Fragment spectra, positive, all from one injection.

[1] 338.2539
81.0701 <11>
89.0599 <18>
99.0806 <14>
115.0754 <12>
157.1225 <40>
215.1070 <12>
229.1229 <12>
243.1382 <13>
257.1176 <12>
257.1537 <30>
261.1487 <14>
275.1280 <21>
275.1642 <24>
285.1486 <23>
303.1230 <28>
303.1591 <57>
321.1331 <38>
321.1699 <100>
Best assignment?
Low-mass fragments fit 115.0754 C6H11O2+, 99.0806 C6H11O+, 89.0599 C4H9O2+, 81.0701 C6H9+. It comes off at 399 s.

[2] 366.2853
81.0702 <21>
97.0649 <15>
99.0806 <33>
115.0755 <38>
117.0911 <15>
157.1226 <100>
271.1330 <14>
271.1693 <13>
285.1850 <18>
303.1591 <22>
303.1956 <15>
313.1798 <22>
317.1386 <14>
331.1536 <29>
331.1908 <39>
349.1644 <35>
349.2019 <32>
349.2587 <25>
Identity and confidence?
Ion C18H40NO6+, likely [M+NH4]+ of C18H36O6; structure open. It comes off at 496 s.

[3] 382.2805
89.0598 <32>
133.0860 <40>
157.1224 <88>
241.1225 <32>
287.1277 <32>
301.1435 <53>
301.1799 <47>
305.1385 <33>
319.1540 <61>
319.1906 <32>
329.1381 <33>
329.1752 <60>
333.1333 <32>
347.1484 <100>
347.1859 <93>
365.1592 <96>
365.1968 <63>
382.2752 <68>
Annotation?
Low-mass fragments fit 157.1224 C9H17O2+, 133.0860 C6H13O3+, 89.0598 C4H9O2+. It comes off at 408 s.

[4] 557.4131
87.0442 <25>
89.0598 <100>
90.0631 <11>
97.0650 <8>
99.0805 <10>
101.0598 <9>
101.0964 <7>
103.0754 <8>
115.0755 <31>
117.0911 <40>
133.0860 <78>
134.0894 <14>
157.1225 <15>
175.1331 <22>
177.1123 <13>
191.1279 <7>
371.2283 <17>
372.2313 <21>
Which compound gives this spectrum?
Low-mass fragments fit 157.1225 C9H17O2+, 133.0860 C6H13O3+, 117.0911 C6H13O2+, 115.0755 C6H11O2+, 103.0754 C5H11O2+, 101.0964 C6H13O+, 101.0598 C5H9O2+, 99.0805 C6H11O+, 97.0650 C6H9O+, 89.0598 C4H9O2+, 87.0442 C4H7O2+. It comes off at 629 s.

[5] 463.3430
81.0702 <27> = C6H9+
87.0442 <39> = C4H7O2+
89.0599 <100>
95.0858 <25> = C7H11+
97.0650 <23> = C6H9O+
101.0601 <29> = C5H9O2+
107.0857 <29> = C8H11+
109.1014 <20> = C8H13+
115.0757 <45> = C6H11O2+
117.0912 <53> = C6H13O2+
119.0857 <20> = C9H11+
121.1015 <21> = C9H13+
133.0861 <48>
133.1011 <23> = C10H13+
135.0805 <19> = C9H11O+
175.1335 <23> = C9H19O3+
177.1124 <30>
195.1221 <24> = C8H19O5+
Best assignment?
Tentative composition C28H47O5+. This ion alone may not settle the call. Confidence 0.72. It comes off at 581 s.

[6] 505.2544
79.0485 <5>
90.9768 <17>
97.1013 <12> = C7H13+
113.8534 <6>
168.9200 <9>
176.9922 <36> = C3H7NaO5P+
195.0031 <100> = C3H9NaO6P+
311.2594 <34>
359.1433 <7>
398.1152 <12>
400.1325 <12>
413.2059 <11> = C19H35NaO6P+ (loss of C3H8O3)
418.1421 <22>
423.1491 <12>
436.1536 <9>
441.1585 <22>
487.2452 <9>
505.2552 <88> = C22H43NaO9P+ precursor
Which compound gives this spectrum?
A weak lead: LPG 16:1, C22H43O9P, [M+Na]+. Confidence 0.51. It comes off at 781 s.

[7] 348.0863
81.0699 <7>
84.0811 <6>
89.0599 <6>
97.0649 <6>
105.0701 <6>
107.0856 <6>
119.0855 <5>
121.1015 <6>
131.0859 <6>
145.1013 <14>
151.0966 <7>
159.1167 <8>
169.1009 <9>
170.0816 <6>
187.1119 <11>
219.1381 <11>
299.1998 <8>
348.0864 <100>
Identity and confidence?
Low-mass fragments fit 170.0816 C8H12NO3+, 151.0966 C6H15O4+, 145.1013 C11H13+, 131.0859 C10H11+, 121.1015 C9H13+, 119.0855 C9H11+, 107.0856 C8H11+, 105.0701 C8H9+, 97.0649 C6H9O+, 89.0599 C4H9O2+, 84.0811 C5H10N+, 81.0699 C6H9+. It comes off at 638 s.

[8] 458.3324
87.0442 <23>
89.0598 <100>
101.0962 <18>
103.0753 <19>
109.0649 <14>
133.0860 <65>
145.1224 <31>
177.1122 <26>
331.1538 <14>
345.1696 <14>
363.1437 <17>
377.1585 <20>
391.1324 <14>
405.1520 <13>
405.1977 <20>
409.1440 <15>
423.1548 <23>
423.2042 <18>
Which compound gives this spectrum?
Low-mass fragments fit 145.1224 C8H17O2+, 133.0860 C6H13O3+, 109.0649 C7H9O+, 103.0753 C5H11O2+, 101.0962 C6H13O+, 89.0598 C4H9O2+, 87.0442 C4H7O2+. It comes off at 394 s.

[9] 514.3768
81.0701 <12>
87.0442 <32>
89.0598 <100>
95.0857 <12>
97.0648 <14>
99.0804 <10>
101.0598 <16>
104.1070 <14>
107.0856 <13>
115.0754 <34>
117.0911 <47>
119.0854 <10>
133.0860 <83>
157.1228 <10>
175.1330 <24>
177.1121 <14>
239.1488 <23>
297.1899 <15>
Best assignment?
Low-mass fragments fit 157.1228 C9H17O2+, 133.0860 C6H13O3+, 119.0854 C9H11+, 117.0911 C6H13O2+, 115.0754 C6H11O2+, 107.0856 C8H11+, 104.1070 C5H14NO+, 101.0598 C5H9O2+, 99.0804 C6H11O+, 97.0648 C6H9O+, 95.0857 C7H11+, 89.0598 C4H9O2+, 87.0442 C4H7O2+, 81.0701 C6H9+. It comes off at 592 s.

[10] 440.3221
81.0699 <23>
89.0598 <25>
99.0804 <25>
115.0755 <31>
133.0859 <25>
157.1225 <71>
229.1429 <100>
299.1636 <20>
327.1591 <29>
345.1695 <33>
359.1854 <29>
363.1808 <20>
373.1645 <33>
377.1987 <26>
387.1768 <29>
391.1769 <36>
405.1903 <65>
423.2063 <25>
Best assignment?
Tentative composition C21H46NO8+. This spectrum alone may not be enough to confirm it. It comes off at 458 s.

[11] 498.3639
81.0702 <10> = C6H9+
89.0596 <11> = C4H9O2+
99.0805 <18> = C6H11O+
107.0857 <12> = C8H11+
109.0651 <11> = C7H9O+
109.1014 <11> = C8H13+
115.0756 <18> = C6H11O2+
119.0859 <10> = C9H11+
123.0806 <10> = C8H11O+
133.0863 <10> = C6H13O3+
150.0915 <100> = C9H12NO+
157.1226 <40> = C9H17O2+
230.0823 <9>
243.1594 <18> = C13H23O4+
316.1183 <42>
379.1667 <22>
421.1770 <11>
453.2014 <27>
Best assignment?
Tentative composition C24H52NO9+. This spectrum alone may not be enough to confirm it. Confidence 0.72. It comes off at 504 s.

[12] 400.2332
83.0857 <17> = C6H11+
107.0856 <11> = C8H11+
111.0804 <13> = C7H11O+
117.0548 <60> = C5H9O3+
129.0911 <23> = C7H13O2+
133.1015 <10> = C10H13+
147.0442 <16> = C9H7O2+
149.0965 <10> = C10H13O+
221.0809 <16>
229.1226 <16>
231.1383 <19>
255.1397 <13>
287.1649 <14> = C18H23O3+
305.1752 <100> = C18H25O4+ (loss of C2H9NO3)
315.1595 <12> = C19H23O4+ (loss of CH11NO3)
333.1694 <19> = C19H25O5+ (loss of CH9NO2)
351.1803 <17> = C19H27O6+ (loss of CH7NO)
365.1969 <99> = C20H29O6+ (loss of H2O + NH3)
What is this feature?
Ion C20H34NO7+, likely [M+NH4]+ of C20H30O7; structure open. Confidence 0.89. It comes off at 523 s.

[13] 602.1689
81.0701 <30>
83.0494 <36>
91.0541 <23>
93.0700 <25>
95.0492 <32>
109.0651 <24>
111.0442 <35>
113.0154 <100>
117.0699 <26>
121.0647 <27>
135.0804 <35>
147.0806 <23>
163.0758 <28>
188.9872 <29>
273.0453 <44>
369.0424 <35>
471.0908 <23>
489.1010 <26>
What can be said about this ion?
Tentative formulas, best first: C18H37NO19P+, score 0.82. Assuming C18H37NO19P+: peaks explained: 489.1010 C16H26O15P+, 471.0908 C16H24O14P+, 369.0424 C8H18O14P+, 273.0453 C7H13O11+, 188.9872 C2H5O10+, 163.0758 C10H11O2+, 147.0806 C10H11O+, 135.0804 C9H11O+, 121.0647 C8H9O+, 117.0699 C9H9+, 111.0442 C6H7O2+, 109.0651 C7H9O+, 95.0492 C6H7O+, 93.0700 C7H9+, 91.0541 C7H7+, 83.0494 C5H7O+, 81.0701 C6H9+. It comes off at 426 s.

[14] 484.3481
81.0701 <21> = C6H9+
89.0598 <42> = C4H9O2+
95.0493 <16> = C6H7O+
95.0854 <15> = C7H11+
97.0649 <15> = C6H9O+
99.0805 <28> = C6H11O+
107.0855 <14> = C8H11+
109.1015 <13> = C8H13+
115.0754 <35> = C6H11O2+
117.0547 <15> = C5H9O3+
133.0861 <21> = C6H13O3+
133.1013 <23> = C10H13+
147.0806 <13> = C10H11O+
157.1224 <100> = C9H17O2+
229.1434 <58> = C12H21O4+
371.1858 <14>
431.2058 <14>
449.2246 <17>
Best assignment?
Tentative composition C23H50NO9+. This spectrum alone may not be enough to confirm it. Confidence 0.51. It comes off at 463 s.

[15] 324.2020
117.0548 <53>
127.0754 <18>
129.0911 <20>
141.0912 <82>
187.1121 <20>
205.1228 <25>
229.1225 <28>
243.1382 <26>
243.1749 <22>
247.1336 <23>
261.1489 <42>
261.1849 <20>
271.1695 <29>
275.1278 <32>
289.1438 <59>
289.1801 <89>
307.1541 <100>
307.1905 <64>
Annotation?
Tentative composition C14H30NO7+. This spectrum alone may not be enough to confirm it. Much of the strong signal is not assigned to this ion. It comes off at 453 s.

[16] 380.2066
107.0856 <14> = C8H11+
171.1166 <14> = C13H15+
243.1387 <17> = C16H19O2+
257.1537 <20> = C17H21O2+
271.1700 <30> = C18H23O2+
281.1542 <18> = C19H21O2+ (loss of CH9NO4)
285.1494 <29> = C18H21O3+ (loss of C2H9NO3)
299.1652 <49> = C19H23O3+ (loss of CH7NO3)
303.1602 <25> = C18H23O4+ (loss of C2H7NO2)
313.1443 <13> = C19H21O4+ (loss of CH9NO2)
317.1390 <15> = C18H21O5+ (loss of C2H9NO)
317.1759 <54> = C19H25O4+ (loss of CH5NO2)
327.1601 <38> = C20H23O4+ (loss of 2 H2O + NH3)
331.1552 <22> = C19H23O5+ (loss of CH7NO)
345.1333 <17>
345.1709 <97> = C20H25O5+ (loss of H2O + NH3)
363.1431 <21>
363.1817 <100>
Best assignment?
Ion C20H30NO6+, likely [M+NH4]+ of C20H26O6; structure open. Confidence 0.98. It comes off at 444 s.

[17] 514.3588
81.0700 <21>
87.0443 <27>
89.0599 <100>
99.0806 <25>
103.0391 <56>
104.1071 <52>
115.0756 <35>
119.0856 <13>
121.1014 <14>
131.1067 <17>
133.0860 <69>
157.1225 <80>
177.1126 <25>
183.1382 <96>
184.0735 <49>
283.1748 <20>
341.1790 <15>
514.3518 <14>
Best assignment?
Tentative formulas, best first: C24H52NO10+, score 0.63. Assuming C24H52NO10+: fragment formulas: 283.1748 C12H27O7+, 183.1382 C11H19O2+, 177.1126 C8H17O4+, 157.1225 C9H17O2+, 133.0860 C6H13O3+, 131.1067 C7H15O2+, 121.1014 C9H13+, 119.0856 C9H11+, 115.0756 C6H11O2+, 103.0391 C4H7O3+, 99.0806 C6H11O+, 89.0599 C4H9O2+, 87.0443 C4H7O2+, 81.0700 C6H9+. It comes off at 429 s.

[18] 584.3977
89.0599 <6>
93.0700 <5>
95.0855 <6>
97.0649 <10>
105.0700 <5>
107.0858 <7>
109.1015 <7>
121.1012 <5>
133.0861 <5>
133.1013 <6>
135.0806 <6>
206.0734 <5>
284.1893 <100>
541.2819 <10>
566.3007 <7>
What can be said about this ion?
Low-mass fragments fit 135.0806 C9H11O+, 133.1013 C10H13+, 121.1012 C9H13+, 109.1015 C8H13+, 107.0858 C8H11+, 97.0649 C6H9O+, 95.0855 C7H11+, 89.0599 C4H9O2+. It comes off at 614 s.

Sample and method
Source given for the study: Ocean Environmental Samples
MS platform: Q Exactive
Study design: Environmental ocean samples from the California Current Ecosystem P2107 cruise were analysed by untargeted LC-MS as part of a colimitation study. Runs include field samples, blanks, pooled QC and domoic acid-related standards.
Method: Q Exactive
Project: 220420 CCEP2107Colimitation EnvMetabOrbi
